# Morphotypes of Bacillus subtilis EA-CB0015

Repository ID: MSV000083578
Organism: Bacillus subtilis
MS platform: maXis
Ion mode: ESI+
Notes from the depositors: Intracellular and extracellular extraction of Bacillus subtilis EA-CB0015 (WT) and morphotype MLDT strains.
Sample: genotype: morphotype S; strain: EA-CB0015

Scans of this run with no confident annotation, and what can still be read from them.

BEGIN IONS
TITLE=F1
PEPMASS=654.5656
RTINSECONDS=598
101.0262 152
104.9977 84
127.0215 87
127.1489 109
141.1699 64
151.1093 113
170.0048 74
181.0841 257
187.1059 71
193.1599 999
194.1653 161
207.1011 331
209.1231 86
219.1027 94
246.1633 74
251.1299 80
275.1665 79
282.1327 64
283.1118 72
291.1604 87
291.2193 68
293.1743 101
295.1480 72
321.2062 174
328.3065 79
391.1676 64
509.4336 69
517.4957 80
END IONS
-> Best ion formula, uncertain: C39H76NO6+. A better scan would help confirm this. (p = 0.79)

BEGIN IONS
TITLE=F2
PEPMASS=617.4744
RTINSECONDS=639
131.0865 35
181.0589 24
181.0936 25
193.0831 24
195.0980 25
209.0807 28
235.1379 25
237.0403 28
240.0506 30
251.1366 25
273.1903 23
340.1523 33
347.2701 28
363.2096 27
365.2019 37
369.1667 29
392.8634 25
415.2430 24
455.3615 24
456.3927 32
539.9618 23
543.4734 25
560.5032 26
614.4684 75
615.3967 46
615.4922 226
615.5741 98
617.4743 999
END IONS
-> Neutral losses: C2H2O3 to 543.4734. By mass alone: 131.0865 C10H11+. Formula: undetermined. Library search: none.

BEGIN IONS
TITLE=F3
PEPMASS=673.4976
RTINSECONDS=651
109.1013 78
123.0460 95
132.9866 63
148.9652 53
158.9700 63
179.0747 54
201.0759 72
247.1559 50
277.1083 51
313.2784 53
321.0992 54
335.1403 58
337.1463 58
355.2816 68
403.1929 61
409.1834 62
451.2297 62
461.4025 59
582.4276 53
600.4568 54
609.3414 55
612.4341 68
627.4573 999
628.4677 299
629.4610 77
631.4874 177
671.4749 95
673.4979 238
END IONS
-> Neutral losses: C2H2O to 631.4874, C2H6O to 627.4573. By mass alone: 109.1013 C8H13+. Formula: undetermined. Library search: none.

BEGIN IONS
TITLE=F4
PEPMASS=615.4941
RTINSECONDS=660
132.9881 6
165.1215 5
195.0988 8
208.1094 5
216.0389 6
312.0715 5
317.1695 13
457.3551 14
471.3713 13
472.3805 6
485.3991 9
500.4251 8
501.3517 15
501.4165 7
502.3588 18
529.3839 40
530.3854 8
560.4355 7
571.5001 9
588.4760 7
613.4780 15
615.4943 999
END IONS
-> Tentative formulas, best first: C34H67N2O7+ 0.21. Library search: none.
